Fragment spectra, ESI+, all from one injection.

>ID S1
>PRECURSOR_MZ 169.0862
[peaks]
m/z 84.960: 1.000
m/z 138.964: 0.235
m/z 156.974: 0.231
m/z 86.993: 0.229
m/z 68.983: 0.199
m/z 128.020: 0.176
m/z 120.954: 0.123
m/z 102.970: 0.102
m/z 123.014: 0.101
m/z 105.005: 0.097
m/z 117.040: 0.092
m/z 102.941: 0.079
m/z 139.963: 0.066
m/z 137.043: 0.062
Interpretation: Tentative composition C9H13O3+. The call may need more than this one scan. Some main peaks are unassigned, so the spectrum may be mixed. tR 13 s.

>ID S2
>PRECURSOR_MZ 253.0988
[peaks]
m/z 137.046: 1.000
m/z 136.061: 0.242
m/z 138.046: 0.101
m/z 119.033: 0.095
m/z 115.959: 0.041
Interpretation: Ranked ion formulas (unconfirmed): C15H13N2O2+ 0.09. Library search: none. tR 27 s.

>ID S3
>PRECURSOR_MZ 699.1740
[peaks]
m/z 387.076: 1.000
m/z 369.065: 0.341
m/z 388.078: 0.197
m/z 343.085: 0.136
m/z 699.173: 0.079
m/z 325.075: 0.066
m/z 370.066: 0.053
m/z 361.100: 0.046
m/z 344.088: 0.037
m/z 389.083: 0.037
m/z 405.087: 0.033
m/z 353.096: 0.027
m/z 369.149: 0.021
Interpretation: Ranked ion formulas (unconfirmed): C38H32KN2O9+ 0.10. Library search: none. tR 223 s.

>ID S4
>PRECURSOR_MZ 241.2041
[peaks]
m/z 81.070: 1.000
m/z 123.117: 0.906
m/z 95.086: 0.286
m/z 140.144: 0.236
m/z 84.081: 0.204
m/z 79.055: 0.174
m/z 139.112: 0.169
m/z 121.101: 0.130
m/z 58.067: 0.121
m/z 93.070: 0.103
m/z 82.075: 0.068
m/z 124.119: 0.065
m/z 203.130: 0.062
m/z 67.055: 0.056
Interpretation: Fragments with one fitting formula: 140.144 C9H18N+, 84.081 C5H10N+. Commonly read as 84.081 (lysine or pipecolate immonium), though other structures fit. Ranked ion formulas (unconfirmed): C12H25N4O+ 0.10. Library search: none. tR 246 s.

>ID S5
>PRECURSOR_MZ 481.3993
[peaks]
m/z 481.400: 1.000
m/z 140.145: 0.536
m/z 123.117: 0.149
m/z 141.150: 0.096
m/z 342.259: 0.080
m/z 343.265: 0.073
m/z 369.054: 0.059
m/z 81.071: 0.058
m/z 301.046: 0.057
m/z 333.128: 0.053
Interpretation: Fragments with one fitting formula: 123.117 C9H15+, 81.071 C6H9+. No confident formula. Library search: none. tR 247 s.

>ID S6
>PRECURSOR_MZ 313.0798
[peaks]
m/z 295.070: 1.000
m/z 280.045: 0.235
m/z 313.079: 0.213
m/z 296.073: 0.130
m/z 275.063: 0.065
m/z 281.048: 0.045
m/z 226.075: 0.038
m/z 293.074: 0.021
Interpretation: [M+H]+ of C14H11F3N2O3, probably 5-Hydroxyflunixin, Cc1c(Nc2ncc(O)cc2C(=O)O)cccc1C(F)(F)F. Class: Benzene and substituted derivatives. Estimated probability 0.90. tR 282 s.
Possible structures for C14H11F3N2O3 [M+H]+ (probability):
  5-Hydroxyflunixin, Cc1c(Nc2ncc(O)cc2C(=O)O)cccc1C(F)(F)F, p=0.90
  other, p=0.10
Assigned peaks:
  m/z 313.079 precursor
  m/z 295.070 C14H10F3N2O2+ loss of H2O

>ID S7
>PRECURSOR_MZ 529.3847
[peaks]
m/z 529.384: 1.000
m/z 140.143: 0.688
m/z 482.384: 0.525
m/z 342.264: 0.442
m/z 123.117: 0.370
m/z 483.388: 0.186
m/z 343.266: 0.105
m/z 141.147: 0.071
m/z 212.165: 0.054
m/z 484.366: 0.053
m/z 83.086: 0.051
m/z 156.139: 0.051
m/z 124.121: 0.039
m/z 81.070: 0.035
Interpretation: Tentative composition C28H53N2O7+. Estimated probability 0.58. tR 317 s.
Assigned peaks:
  m/z 529.384 precursor
  m/z 484.366 C27H50NO6+ loss of CH3NO
  m/z 342.264 C19H36NO4+
  m/z 212.165 C12H22NO2+
  m/z 156.139 C9H18NO+
  m/z 140.143 C9H18N+
  m/z 123.117 C9H15+
  m/z 83.086 C6H11+
  m/z 81.070 C6H9+

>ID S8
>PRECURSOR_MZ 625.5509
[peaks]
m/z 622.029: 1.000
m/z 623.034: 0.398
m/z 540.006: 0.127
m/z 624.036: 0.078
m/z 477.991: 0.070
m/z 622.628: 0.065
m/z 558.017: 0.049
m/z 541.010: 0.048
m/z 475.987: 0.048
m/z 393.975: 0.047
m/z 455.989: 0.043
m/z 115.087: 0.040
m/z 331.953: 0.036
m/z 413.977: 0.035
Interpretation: The ion is C37H73N2O5+. Some main peaks are unassigned, so the spectrum may be mixed. tR 511 s.

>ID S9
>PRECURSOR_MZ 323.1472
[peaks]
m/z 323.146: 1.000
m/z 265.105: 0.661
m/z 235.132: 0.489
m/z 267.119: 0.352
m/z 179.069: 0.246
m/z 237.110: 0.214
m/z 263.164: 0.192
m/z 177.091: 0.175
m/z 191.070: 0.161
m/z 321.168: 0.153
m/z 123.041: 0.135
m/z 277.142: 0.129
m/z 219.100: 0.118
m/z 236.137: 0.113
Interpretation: Tentative composition C15H24NaO6+. The call may need more than this one scan. Estimated probability 0.70. tR 646 s.
Assigned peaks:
  m/z 323.146 precursor
  m/z 277.142 C14H22NaO4+ loss of CH2O2
  m/z 267.119 C12H20NaO5+ loss of C3H4O
  m/z 265.105 C12H18NaO5+ loss of C3H6O
  m/z 179.069 C8H12NaO3+
  m/z 177.091 C11H13O2+

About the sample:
Organism or sample type: Ceratotherium simum simum
Mass spectrometer: maXis
Preparation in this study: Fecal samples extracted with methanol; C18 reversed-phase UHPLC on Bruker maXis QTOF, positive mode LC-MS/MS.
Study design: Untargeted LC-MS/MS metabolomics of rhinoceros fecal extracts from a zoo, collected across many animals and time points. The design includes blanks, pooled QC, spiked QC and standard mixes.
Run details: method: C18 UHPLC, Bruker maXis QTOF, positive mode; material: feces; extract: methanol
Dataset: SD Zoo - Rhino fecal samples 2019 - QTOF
